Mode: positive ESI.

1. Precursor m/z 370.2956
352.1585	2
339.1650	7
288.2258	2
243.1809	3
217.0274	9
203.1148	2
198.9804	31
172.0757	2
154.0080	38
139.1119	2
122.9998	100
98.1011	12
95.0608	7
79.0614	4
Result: Tentative composition C21H40NO4+. A better scan would help confirm this. Some main peaks are unassigned, so the spectrum may be mixed. RT = 0.0 min

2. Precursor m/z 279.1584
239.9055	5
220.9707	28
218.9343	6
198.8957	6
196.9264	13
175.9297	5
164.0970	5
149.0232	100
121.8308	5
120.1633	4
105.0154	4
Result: C16H23O4+; most likely C16H22O4 as [M+H]+. No structure assigned. Class: Benzene and substituted derivatives. A better scan would help confirm this. (p = 0.71). RT = 0.3 min.
Chance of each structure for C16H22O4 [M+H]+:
  Diisobutyl phthalate, CC(C)COC(=O)c1ccccc1C(=O)OCC(C)C, p=0.22
  Octyl hydrogen phthalate, CCCCCCCCOC(=O)c1ccccc1C(=O)O, p=0.03
  something else, p=0.75
Peaks:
  149.0232 C8H5O3+

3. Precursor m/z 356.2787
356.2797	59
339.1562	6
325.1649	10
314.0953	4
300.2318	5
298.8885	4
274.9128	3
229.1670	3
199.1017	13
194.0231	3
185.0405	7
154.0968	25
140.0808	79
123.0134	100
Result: Tentative composition C20H38NO4+. A better scan would help confirm this. Some main peaks are unassigned, so the spectrum may be mixed. RT = 0.5 min

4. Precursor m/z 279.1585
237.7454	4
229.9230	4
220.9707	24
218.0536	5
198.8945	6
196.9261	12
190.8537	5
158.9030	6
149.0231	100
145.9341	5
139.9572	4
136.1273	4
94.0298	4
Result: Tentative composition C16H23O4+. A better scan would help confirm this. (p = 0.85). RT = 0.7 min.
Chance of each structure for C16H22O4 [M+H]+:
  Dibutyl phthalate, CCCCOC(=O)c1ccccc1C(=O)OCCCC, p=0.22
  Diisobutyl phthalate, CC(C)COC(=O)c1ccccc1C(=O)OCC(C)C, p=0.06
  Octyl hydrogen phthalate, CCCCCCCCOC(=O)c1ccccc1C(=O)O, p=0.05
  something else, p=0.67
Peaks:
  149.0231 C8H5O3+

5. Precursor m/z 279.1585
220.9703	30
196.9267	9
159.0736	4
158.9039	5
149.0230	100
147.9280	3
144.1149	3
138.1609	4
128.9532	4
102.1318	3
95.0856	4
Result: C16H23O4+; most likely C16H22O4 as [M+H]+. No structure assigned. Class: Benzene and substituted derivatives. (p = 0.94). RT = 0.9 min.
Chance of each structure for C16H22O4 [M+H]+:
  Dibutyl phthalate, CCCCOC(=O)c1ccccc1C(=O)OCCCC, p=0.30
  Diisobutyl phthalate, CC(C)COC(=O)c1ccccc1C(=O)OCC(C)C, p=0.11
  MEHP, CCCCC(CC)COC(=O)c1ccccc1C(=O)O, p=0.08
  Octyl hydrogen phthalate, CCCCCCCCOC(=O)c1ccccc1C(=O)O, p=0.05
  something else, p=0.46
Peaks:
  149.0230 C8H5O3+
  95.0856 C7H11+

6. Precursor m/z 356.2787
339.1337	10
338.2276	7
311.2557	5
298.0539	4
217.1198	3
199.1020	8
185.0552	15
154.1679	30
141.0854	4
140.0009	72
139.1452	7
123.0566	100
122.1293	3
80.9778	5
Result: Tentative composition C20H38NO4+. A better scan would help confirm this. Some main peaks are unassigned, so the spectrum may be mixed. RT = 1.1 min

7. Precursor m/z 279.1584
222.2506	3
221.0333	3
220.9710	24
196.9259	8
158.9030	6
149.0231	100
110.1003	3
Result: C16H23O4+; most likely C16H22O4 as [M+H]+. No structure assigned. Class: Benzene and substituted derivatives. (p = 0.95). RT = 1.1 min.
Chance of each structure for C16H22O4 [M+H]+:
  Dibutyl phthalate, CCCCOC(=O)c1ccccc1C(=O)OCCCC, p=0.30
  Diisobutyl phthalate, CC(C)COC(=O)c1ccccc1C(=O)OCC(C)C, p=0.11
  MEHP, CCCCC(CC)COC(=O)c1ccccc1C(=O)O, p=0.08
  Octyl hydrogen phthalate, CCCCCCCCOC(=O)c1ccccc1C(=O)O, p=0.05
  something else, p=0.46
Peaks:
  149.0231 C8H5O3+

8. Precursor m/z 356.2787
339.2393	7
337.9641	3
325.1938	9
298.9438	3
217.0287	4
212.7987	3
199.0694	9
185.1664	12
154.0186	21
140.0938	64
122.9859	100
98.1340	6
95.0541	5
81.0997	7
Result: Tentative composition C20H38NO4+. A better scan would help confirm this. Some main peaks are unassigned, so the spectrum may be mixed. RT = 1.3 min

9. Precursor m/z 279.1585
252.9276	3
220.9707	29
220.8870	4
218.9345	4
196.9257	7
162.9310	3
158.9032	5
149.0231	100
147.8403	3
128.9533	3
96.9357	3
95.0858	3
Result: C16H23O4+; most likely C16H22O4 as [M+H]+. No structure assigned. Class: Benzene and substituted derivatives. (p = 0.94). RT = 1.5 min.
Chance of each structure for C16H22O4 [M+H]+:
  Dibutyl phthalate, CCCCOC(=O)c1ccccc1C(=O)OCCCC, p=0.30
  Diisobutyl phthalate, CC(C)COC(=O)c1ccccc1C(=O)OCC(C)C, p=0.11
  MEHP, CCCCC(CC)COC(=O)c1ccccc1C(=O)O, p=0.08
  Octyl hydrogen phthalate, CCCCCCCCOC(=O)c1ccccc1C(=O)O, p=0.05
  something else, p=0.46
Peaks:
  149.0231 C8H5O3+

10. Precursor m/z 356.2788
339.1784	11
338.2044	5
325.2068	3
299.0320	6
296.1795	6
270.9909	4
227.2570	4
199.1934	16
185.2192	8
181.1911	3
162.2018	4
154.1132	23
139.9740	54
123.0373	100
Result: Tentative composition C20H38NO4+. A better scan would help confirm this. Some main peaks are unassigned, so the spectrum may be mixed. RT = 1.7 min

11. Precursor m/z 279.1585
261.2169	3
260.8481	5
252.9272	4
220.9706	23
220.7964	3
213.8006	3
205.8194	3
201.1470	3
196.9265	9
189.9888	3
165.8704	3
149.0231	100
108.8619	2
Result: C16H23O4+; most likely C16H22O4 as [M+H]+. No structure assigned. Class: Benzene and substituted derivatives. (p = 0.94). RT = 1.7 min.
Chance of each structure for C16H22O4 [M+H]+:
  Dibutyl phthalate, CCCCOC(=O)c1ccccc1C(=O)OCCCC, p=0.30
  Diisobutyl phthalate, CC(C)COC(=O)c1ccccc1C(=O)OCC(C)C, p=0.11
  MEHP, CCCCC(CC)COC(=O)c1ccccc1C(=O)O, p=0.08
  Octyl hydrogen phthalate, CCCCCCCCOC(=O)c1ccccc1C(=O)O, p=0.05
  something else, p=0.46
Peaks:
  149.0231 C8H5O3+

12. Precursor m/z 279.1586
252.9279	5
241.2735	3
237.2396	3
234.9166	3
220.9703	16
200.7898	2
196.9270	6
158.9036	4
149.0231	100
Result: C16H23O4+; most likely C16H22O4 as [M+H]+. No structure assigned. Class: Benzene and substituted derivatives. (p = 0.95). RT = 1.9 min.
Chance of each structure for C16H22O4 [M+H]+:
  Dibutyl phthalate, CCCCOC(=O)c1ccccc1C(=O)OCCCC, p=0.30
  Diisobutyl phthalate, CC(C)COC(=O)c1ccccc1C(=O)OCC(C)C, p=0.11
  MEHP, CCCCC(CC)COC(=O)c1ccccc1C(=O)O, p=0.08
  Octyl hydrogen phthalate, CCCCCCCCOC(=O)c1ccccc1C(=O)O, p=0.05
  something else, p=0.46
Peaks:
  149.0231 C8H5O3+

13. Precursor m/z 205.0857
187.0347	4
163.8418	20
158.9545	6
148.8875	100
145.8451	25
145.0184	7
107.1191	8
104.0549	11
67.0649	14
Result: Tentative composition C12H13O3+. A better scan would help confirm this. Some main peaks are unassigned, so the spectrum may be mixed. RT = 2.0 min

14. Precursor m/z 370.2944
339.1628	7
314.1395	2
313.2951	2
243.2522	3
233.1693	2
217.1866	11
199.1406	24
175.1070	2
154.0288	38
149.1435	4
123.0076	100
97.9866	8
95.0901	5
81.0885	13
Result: Tentative composition C21H40NO4+. A better scan would help confirm this. (p = 0.69). RT = 2.0 min.
Peaks:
  97.9866 C3NO3+

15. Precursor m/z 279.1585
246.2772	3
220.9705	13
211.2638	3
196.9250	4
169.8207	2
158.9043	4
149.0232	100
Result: C16H23O4+; most likely C16H22O4 as [M+H]+. No structure assigned. Class: Benzene and substituted derivatives. (p = 0.96). RT = 2.1 min.
Chance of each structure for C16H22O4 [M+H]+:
  Dibutyl phthalate, CCCCOC(=O)c1ccccc1C(=O)OCCCC, p=0.30
  Diisobutyl phthalate, CC(C)COC(=O)c1ccccc1C(=O)OCC(C)C, p=0.11
  MEHP, CCCCC(CC)COC(=O)c1ccccc1C(=O)O, p=0.08
  Octyl hydrogen phthalate, CCCCCCCCOC(=O)c1ccccc1C(=O)O, p=0.05
  something else, p=0.46
Peaks:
  149.0232 C8H5O3+

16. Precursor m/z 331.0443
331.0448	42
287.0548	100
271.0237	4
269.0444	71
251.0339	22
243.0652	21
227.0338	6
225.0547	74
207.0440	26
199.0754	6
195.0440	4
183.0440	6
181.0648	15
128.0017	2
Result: Losses from the precursor: CO2 to 287.0548. Candidate ion formulas, none certain: C16H11O8+ 0.82; C11H16NaO8S+ 0.16. Under C16H11O8+: fragment formulas: 287.0548 C15H11O6+, 269.0444 C15H9O5+, 243.0652 C14H11O4+, 227.0338 C13H7O4+, 225.0547 C14H9O3+, 199.0754 C13H11O2+, 183.0440 C12H7O2+, 181.0648 C13H9O+. RT = 2.1 min

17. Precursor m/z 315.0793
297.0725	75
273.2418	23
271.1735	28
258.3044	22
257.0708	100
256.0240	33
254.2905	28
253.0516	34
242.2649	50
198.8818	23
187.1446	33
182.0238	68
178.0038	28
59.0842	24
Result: The ion is C10H16N2NaO8+. This ion alone may not settle the call. Some main peaks are unassigned, so the spectrum may be mixed. RT = 2.1 min

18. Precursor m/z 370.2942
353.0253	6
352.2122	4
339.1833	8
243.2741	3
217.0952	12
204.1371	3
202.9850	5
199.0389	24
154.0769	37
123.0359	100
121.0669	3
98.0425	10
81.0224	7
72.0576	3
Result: Tentative composition C21H40NO4+. A better scan would help confirm this. RT = 2.2 min

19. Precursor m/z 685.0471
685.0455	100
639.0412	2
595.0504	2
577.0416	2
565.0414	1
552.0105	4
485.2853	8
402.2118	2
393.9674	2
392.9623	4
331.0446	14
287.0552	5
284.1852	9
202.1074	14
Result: Losses from the precursor: CH2O2 to 639.0412. RT = 2.3 min

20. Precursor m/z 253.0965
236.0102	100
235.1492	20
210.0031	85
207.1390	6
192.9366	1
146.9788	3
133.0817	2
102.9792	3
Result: The ion is C15H13N2O2+. A better scan would help confirm this. Some main peaks are unassigned, so the spectrum may be mixed. RT = 2.4 min

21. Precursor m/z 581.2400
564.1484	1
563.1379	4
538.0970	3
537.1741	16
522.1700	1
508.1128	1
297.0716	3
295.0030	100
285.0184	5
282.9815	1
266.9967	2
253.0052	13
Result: Tentative composition C33H33N4O6+. Class: Tetrapyrroles and derivatives. A better scan would help confirm this. (p = 0.73). RT = 2.5 min.
Peaks:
  537.1741 C30H25N4O6+ loss of C3H8

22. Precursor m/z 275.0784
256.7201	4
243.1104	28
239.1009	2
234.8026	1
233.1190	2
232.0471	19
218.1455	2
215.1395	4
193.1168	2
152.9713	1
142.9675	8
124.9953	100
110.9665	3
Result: Tentative composition C15H12N2NaO2+. This ion alone may not settle the call. Some main peaks are unassigned, so the spectrum may be mixed. RT = 2.7 min

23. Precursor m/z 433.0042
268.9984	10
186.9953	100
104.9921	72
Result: Reads as salt cluster ion (C10H15O10Na6+). (p = 0.87). RT = 2.8 min

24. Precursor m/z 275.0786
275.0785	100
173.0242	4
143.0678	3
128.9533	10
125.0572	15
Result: Tentative composition C15H12N2NaO2+. This ion alone may not settle the call. RT = 2.9 min

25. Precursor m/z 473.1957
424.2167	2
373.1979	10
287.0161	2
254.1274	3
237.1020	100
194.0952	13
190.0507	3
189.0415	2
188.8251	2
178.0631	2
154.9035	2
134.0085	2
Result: Tentative composition C30H25N4O2+. (p = 0.73). RT = 3.1 min.
Peaks:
  237.1020 C15H13N2O+
  194.0952 C14H12N+

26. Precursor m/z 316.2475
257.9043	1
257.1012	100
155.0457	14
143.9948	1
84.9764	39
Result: The ion is C17H34NO4+. A better scan would help confirm this. Some main peaks are unassigned, so the spectrum may be mixed. RT = 3.5 min

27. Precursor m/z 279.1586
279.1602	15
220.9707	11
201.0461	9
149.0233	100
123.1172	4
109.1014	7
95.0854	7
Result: C16H23O4+; most likely C16H22O4 as [M+H]+. No structure assigned. Class: Benzene and substituted derivatives. (p = 0.88). RT = 3.6 min.
Chance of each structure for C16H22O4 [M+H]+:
  Dibutyl phthalate, CCCCOC(=O)c1ccccc1C(=O)OCCCC, p=0.30
  Diisobutyl phthalate, CC(C)COC(=O)c1ccccc1C(=O)OCC(C)C, p=0.08
  MEHP, CCCCC(CC)COC(=O)c1ccccc1C(=O)O, p=0.05
  Octyl hydrogen phthalate, CCCCCCCCOC(=O)c1ccccc1C(=O)O, p=0.05
  something else, p=0.52
Peaks:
  279.1602 C16H23O4+ (precursor)
  149.0233 C8H5O3+
  123.1172 C9H15+
  109.1014 C8H13+
  95.0854 C7H11+

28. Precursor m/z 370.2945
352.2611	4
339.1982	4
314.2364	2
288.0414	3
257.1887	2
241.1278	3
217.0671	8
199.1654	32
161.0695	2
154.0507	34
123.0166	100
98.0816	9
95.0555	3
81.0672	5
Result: Tentative composition C21H40NO4+. A better scan would help confirm this. Some main peaks are unassigned, so the spectrum may be mixed. RT = 3.7 min

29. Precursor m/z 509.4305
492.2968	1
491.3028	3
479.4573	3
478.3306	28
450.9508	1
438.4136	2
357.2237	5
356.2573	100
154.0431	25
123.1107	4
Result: Tentative composition C30H57N2O4+. A better scan would help confirm this. Some main peaks are unassigned, so the spectrum may be mixed. RT = 3.7 min

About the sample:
Sample origin: Homo sapiens
MS platform: LTQ Velos ETD
Method: LC-MS/MS lipidomics, positive mode
Material: blood plasma
Clinical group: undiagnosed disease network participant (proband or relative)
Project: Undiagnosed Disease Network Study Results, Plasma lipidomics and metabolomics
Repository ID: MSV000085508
